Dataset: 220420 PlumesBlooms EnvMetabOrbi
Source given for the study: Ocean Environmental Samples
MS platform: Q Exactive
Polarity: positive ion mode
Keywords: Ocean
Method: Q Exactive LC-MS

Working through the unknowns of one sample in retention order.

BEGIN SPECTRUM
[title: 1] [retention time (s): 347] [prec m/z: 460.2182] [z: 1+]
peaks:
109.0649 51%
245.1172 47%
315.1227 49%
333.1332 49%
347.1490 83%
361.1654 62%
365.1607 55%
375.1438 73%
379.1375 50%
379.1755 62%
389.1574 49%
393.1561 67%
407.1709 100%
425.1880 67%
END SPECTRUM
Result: Best ion formula, uncertain: C21H34NO10+. Another ion of the same compound would help confirm this. Estimated probability 0.68.
Peak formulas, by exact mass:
  109.0649: C7H9O+
  245.1172: C15H17O3+
  315.1227: C18H19O5+
  333.1332: C18H21O6+
  347.1490: C19H23O6+
  361.1654: C20H25O6+
  365.1607: C19H25O7+
  375.1438: C20H23O7+
  379.1755: C20H27O7+
  407.1709: C21H27O8+

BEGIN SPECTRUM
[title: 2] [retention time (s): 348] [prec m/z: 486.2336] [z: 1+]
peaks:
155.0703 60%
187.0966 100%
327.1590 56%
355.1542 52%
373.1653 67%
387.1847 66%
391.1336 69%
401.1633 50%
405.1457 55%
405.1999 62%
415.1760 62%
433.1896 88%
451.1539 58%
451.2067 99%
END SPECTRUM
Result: Best ion formula, uncertain: C23H36NO10+. Estimated probability 0.84.
Peak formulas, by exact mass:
  155.0703: C8H11O3+
  187.0966: C9H15O4+
  327.1590: C20H23O4+
  355.1542: C21H23O5+
  373.1653: C21H25O6+
  405.1999: C18H31NO9+•
  415.1760: C23H27O7+

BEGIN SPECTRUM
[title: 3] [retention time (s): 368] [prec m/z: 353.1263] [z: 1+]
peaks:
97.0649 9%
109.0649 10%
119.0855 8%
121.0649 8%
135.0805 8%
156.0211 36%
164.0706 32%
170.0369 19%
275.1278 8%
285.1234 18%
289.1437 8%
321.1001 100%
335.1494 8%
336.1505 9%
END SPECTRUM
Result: Probably not a sample metabolite as such: calcium adduct ion, CaC14H23N3O5+. Estimated probability 0.52.

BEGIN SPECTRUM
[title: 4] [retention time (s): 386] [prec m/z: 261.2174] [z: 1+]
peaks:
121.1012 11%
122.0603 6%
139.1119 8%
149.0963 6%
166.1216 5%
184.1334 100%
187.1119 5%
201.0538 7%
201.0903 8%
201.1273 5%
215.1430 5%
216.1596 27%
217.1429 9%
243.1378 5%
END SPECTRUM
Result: Precursor loses C2H7N to 216.1596. Small ions: 139.1119 C9H15O+. Formula candidates: C13H29N2O3+ (48% of fragment height).

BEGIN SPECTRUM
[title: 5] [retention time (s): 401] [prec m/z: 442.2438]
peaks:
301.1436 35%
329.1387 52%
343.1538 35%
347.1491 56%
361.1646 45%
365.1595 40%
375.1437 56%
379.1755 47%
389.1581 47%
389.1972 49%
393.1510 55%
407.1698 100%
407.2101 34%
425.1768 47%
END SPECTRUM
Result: Composition C22H36NO8+; not identified further. Estimated probability 0.99.
Peak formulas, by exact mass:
  329.1387: C19H21O5+
  343.1538: C20H23O5+
  347.1491: C19H23O6+
  361.1646: C20H25O6+
  365.1595: C19H25O7+
  379.1755: C20H27O7+
  389.1972: C22H29O6+

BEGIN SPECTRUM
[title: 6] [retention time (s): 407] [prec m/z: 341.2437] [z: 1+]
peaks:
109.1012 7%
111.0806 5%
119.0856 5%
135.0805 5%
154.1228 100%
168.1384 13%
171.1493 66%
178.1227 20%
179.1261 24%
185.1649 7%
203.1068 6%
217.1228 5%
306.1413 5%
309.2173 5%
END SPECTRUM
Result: Small ions: 171.1493 C9H19N2O+, 168.1384 C10H18NO+, 154.1228 C9H16NO+, 109.1012 C8H13+. Formula candidates: C18H33N2O4+ (66% of fragment height).

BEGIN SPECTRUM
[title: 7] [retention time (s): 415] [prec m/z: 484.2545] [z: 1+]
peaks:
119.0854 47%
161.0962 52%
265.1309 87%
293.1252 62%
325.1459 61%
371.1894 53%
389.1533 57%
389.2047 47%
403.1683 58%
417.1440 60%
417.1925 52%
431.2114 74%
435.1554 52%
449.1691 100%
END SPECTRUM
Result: Composition C24H38NO9+; not identified further. This scan alone may not settle the call. Estimated probability 0.96.
Peak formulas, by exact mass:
  119.0854: C9H11+
  161.0962: C11H13O+
  265.1309: C14H19NO4+•
  293.1252: C15H19NO5+•
  389.2047: C18H31NO8+•

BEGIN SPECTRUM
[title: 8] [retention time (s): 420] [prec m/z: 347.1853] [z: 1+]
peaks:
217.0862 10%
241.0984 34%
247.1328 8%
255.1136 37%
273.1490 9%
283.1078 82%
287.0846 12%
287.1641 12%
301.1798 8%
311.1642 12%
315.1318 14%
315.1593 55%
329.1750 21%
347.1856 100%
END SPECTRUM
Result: Composition C20H27O5+; not identified further.

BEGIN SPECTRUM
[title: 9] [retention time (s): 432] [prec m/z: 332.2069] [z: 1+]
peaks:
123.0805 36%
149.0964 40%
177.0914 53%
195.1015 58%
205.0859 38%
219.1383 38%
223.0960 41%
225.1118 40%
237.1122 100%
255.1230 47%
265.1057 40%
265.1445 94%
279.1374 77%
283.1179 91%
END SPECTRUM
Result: C16H30NO6+; most likely C16H26O6 as [M+NH4]+. No structure assigned. This scan alone may not settle the call. Estimated probability 0.90.
Peak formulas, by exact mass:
  123.0805: C8H11O+
  149.0964: C10H13O+
  177.0914: C11H13O2+
  219.1383: C14H19O2+
  237.1122: C13H17O4+
  255.1230: C13H19O5+
  265.1445: C15H21O4+

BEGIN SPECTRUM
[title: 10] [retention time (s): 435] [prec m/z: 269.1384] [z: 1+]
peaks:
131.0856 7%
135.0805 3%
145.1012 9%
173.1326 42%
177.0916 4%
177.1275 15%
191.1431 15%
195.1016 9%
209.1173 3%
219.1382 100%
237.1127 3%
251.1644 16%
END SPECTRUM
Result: Composition C14H21O5+; not identified further.

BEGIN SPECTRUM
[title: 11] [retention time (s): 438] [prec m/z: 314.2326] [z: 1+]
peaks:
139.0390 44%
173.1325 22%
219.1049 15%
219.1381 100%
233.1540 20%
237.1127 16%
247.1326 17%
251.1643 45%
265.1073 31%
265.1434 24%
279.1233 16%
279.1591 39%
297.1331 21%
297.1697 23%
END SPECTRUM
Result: C17H32NO4+; most likely C17H28O4 as [M+NH4]+. No structure assigned. Much of the strong signal is not assigned to this ion.

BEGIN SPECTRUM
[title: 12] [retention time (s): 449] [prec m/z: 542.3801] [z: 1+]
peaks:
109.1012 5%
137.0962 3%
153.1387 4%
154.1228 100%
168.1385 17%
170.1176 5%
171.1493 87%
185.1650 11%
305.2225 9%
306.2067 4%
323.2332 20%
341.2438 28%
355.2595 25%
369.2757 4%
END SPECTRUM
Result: Best ion formula, uncertain: C28H52N3O7+. Estimated probability 0.76.
Peak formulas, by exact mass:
  109.1012: C8H13+
  153.1387: C9H17N2+
  154.1228: C9H16NO+
  168.1385: C10H18NO+
  170.1176: C9H16NO2+
  171.1493: C9H19N2O+
  185.1650: C10H21N2O+
  305.2225: C18H29N2O2+
  306.2067: C18H28NO3+
  323.2332: C18H31N2O3+
  341.2438: C18H33N2O4+
  355.2595: C19H35N2O4+
  369.2757: C20H37N2O4+

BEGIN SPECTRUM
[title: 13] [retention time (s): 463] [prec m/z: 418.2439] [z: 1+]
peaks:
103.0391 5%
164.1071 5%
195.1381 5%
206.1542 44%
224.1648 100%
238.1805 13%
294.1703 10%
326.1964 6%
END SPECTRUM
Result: Best ion formula, uncertain: C20H36NO8+. Estimated probability 0.74.
Peak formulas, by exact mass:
  103.0391: C4H7O3+
  164.1071: C10H14NO+
  195.1381: C12H19O2+
  206.1542: C13H20NO+
  224.1648: C13H22NO2+
  238.1805: C14H24NO2+
  326.1964: C17H28NO5+

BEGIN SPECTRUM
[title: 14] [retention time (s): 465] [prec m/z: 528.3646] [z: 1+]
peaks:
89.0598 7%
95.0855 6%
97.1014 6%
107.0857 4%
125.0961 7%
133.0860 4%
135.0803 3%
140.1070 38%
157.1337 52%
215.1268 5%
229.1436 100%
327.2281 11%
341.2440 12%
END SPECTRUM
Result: Small ions: 157.1337 C8H17N2O+, 140.1070 C8H14NO+, 125.0961 C8H13O+, 97.1014 C7H13+, 95.0855 C7H11+, 89.0598 C4H9O2+. Formula candidates: C27H50N3O7+ (97% of fragment height).

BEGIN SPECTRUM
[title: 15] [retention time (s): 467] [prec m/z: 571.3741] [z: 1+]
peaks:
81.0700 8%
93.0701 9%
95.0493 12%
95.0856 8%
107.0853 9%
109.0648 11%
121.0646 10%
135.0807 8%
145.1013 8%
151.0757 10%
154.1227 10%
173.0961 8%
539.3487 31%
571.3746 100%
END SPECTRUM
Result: Best ion formula, uncertain: C33H51N2O6+. Estimated probability 0.59.
Peak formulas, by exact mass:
  81.0700: C6H9+
  93.0701: C7H9+
  95.0493: C6H7O+
  95.0856: C7H11+
  107.0853: C8H11+
  109.0648: C7H9O+
  121.0646: C8H9O+
  135.0807: C9H11O+
  145.1013: C11H13+
  151.0757: C9H11O2+
  154.1227: C9H16NO+
  173.0961: C12H13O+
  539.3487: C32H47N2O5+
  571.3746: precursor

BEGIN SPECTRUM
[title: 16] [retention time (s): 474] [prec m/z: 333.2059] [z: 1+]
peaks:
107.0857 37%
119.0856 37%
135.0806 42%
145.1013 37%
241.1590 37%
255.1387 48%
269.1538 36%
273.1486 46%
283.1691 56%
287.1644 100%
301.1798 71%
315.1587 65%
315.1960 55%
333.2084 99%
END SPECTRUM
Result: Precursor loses H2O to 315.1960, CH4O to 301.1798, C2H6O to 287.1644. Small ions: 145.1013 C11H13+, 135.0806 C9H11O+, 119.0856 C9H11+, 107.0857 C8H11+.

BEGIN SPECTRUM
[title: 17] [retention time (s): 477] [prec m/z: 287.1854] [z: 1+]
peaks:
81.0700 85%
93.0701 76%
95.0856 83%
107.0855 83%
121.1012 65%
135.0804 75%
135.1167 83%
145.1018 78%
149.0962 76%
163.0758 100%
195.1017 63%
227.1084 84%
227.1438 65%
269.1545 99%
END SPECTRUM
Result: C15H27O5+; most likely C15H26O5 as [M+H]+. No structure assigned. This scan alone may not settle the call. Estimated probability 0.89.
Peak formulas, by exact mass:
  81.0700: C6H9+
  93.0701: C7H9+
  95.0856: C7H11+
  107.0855: C8H11+
  121.1012: C9H13+
  135.0804: C9H11O+
  135.1167: C10H15+
  145.1018: C11H13+
  149.0962: C10H13O+
Possible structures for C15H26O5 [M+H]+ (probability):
  4-oxopentadecanedioic acid, O=C(O)CCCCCCCCCCC(=O)CCC(=O)O, p=0.30
  none of these, p=0.70

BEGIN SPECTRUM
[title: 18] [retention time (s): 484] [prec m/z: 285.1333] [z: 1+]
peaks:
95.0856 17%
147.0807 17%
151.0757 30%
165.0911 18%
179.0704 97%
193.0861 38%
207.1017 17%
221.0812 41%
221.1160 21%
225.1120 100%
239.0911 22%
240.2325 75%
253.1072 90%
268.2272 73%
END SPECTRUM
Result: C14H21O6+; most likely C14H20O6 as [M+H]+. No structure assigned. Estimated probability 0.84.
Peak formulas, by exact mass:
  95.0856: C7H11+
  147.0807: C10H11O+
  151.0757: C9H11O2+
  165.0911: C10H13O2+
  179.0704: C10H11O3+
  193.0861: C11H13O3+
  207.1017: C12H15O3+
  221.0812: C12H13O4+
  225.1120: C12H17O4+
  239.0911: C12H15O5+
  253.1072: C13H17O5+

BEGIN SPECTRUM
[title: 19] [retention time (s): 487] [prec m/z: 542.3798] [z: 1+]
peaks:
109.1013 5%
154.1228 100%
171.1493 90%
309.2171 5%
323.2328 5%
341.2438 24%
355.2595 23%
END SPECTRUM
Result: Best ion formula, uncertain: C28H52N3O7+. Estimated probability 0.76.
Peak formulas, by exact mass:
  109.1013: C8H13+
  154.1228: C9H16NO+
  171.1493: C9H19N2O+
  309.2171: C17H29N2O3+
  323.2328: C18H31N2O3+
  341.2438: C18H33N2O4+
  355.2595: C19H35N2O4+

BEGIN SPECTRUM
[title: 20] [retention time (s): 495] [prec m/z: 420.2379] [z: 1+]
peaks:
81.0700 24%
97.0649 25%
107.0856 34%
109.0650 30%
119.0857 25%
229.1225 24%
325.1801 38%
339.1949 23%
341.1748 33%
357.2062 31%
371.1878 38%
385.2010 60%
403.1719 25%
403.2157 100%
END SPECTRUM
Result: Best ion formula, uncertain: C23H34NO6+. Estimated probability 0.85.
Peak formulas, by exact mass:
  81.0700: C6H9+
  97.0649: C6H9O+
  107.0856: C8H11+
  109.0650: C7H9O+
  119.0857: C9H11+
  229.1225: C15H17O2+
  325.1801: C21H25O3+
  339.1949: C22H27O3+
  341.1748: C21H25O4+
  357.2062: C22H29O4+
  385.2010: C23H29O5+

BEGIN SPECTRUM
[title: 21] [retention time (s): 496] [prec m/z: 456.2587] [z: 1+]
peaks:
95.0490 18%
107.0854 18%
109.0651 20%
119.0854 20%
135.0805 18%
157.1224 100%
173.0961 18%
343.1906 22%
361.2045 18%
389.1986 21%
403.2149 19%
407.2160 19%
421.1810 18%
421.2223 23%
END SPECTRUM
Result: Best ion formula, uncertain: C23H38NO8+. Another ion of the same compound would help confirm this. Estimated probability 0.83.
Peak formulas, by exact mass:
  95.0490: C6H7O+
  107.0854: C8H11+
  109.0651: C7H9O+
  119.0854: C9H11+
  135.0805: C9H11O+
  157.1224: C9H17O2+
  173.0961: C12H13O+
  343.1906: C21H27O4+
  421.2223: C23H33O7+

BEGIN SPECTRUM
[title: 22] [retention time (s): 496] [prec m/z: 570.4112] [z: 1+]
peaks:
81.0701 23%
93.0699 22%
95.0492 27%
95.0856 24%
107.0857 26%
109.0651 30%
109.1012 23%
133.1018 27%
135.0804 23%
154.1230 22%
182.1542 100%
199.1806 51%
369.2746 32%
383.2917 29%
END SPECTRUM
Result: Small ions: 154.1230 C9H16NO+, 135.0804 C9H11O+, 109.1012 C8H13+, 109.0651 C7H9O+, 107.0857 C8H11+, 95.0856 C7H11+, 95.0492 C6H7O+, 93.0699 C7H9+, 81.0701 C6H9+. Formula candidates: C30H56N3O7+ (95% of fragment height).

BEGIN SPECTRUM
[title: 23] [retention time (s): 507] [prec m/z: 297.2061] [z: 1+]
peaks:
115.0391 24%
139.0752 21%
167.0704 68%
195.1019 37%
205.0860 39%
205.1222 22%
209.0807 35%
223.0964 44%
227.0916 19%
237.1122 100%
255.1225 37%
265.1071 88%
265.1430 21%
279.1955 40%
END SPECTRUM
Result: Best ion formula, uncertain: C17H29O4+.

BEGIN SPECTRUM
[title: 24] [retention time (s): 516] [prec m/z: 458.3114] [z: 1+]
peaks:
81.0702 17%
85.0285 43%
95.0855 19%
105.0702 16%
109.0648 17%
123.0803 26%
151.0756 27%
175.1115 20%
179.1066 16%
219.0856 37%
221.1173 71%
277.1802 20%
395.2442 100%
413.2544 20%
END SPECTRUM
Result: Best ion formula, uncertain: C24H44NO7+. Estimated probability 0.52.
Peak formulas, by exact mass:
  81.0702: C6H9+
  85.0285: C4H5O2+
  95.0855: C7H11+
  105.0702: C8H9+
  109.0648: C7H9O+
  123.0803: C8H11O+
  151.0756: C9H11O2+
  175.1115: C12H15O+
  179.1066: C11H15O2+
  219.0856: C9H15O6+
  221.1173: C13H17O3+
  395.2442: C22H35O6+
  413.2544: C22H37O7+

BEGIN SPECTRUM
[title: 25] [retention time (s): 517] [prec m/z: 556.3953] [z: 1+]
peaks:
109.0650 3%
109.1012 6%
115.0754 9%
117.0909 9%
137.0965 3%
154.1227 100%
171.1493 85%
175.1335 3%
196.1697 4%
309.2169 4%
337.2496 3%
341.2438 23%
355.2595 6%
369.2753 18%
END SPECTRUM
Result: Formula candidates: C29H54N3O7+ (100% of fragment height). If C29H54N3O7+: fragments: 369.2753 C20H37N2O4+, 355.2595 C19H35N2O4+, 341.2438 C18H33N2O4+, 196.1697 C12H22NO+, 171.1493 C9H19N2O+, 154.1227 C9H16NO+, 117.0909 C6H13O2+, 115.0754 C6H11O2+, 109.1012 C8H13+.

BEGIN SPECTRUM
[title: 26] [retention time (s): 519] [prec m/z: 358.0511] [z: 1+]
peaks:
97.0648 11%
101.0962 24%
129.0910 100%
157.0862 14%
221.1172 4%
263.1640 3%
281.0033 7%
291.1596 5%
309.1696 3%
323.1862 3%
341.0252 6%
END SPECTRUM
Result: Small ions: 157.0862 C8H13O3+, 129.0910 C7H13O2+, 101.0962 C6H13O+, 97.0648 C6H9O+. Formula candidates: C15H17ClNO5S+ (72% of fragment height); C14H17NO6PS+ (72% of fragment height).

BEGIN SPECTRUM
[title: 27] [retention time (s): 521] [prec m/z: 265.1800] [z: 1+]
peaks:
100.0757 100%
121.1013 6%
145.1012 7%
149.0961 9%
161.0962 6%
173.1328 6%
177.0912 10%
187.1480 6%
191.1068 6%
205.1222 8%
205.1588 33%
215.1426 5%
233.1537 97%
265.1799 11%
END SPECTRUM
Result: Composition C16H25O3+; not identified further. Estimated probability 0.99.
Peak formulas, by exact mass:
  121.1013: C9H13+
  145.1012: C11H13+
  149.0961: C10H13O+
  161.0962: C11H13O+
  173.1328: C13H17+
  177.0912: C11H13O2+
  187.1480: C14H19+
  191.1068: C12H15O2+
  205.1222: C13H17O2+
  205.1588: C14H21O+
  215.1426: C15H19O+
  233.1537: C15H21O2+
  265.1799: precursor

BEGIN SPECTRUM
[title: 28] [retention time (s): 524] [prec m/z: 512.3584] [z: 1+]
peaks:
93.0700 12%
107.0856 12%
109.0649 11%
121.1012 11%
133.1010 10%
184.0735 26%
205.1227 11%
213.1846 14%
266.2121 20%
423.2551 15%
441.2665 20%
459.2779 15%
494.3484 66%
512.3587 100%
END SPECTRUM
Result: Precursor loses H2O to 494.3484. Small ions: 133.1010 C10H13+, 121.1012 C9H13+, 109.0649 C7H9O+, 107.0856 C8H11+, 93.0700 C7H9+.

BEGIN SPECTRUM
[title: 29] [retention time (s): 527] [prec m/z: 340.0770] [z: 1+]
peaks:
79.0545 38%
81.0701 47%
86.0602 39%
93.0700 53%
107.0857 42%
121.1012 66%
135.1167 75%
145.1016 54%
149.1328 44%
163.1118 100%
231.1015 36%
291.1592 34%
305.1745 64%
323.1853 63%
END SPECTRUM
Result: Small ions: 135.1167 C10H15+, 121.1012 C9H13+, 107.0857 C8H11+, 93.0700 C7H9+, 86.0602 C4H8NO+, 81.0701 C6H9+, 79.0545 C6H7+. Formula candidates: C16H19ClNO3S+ (72% of fragment height).
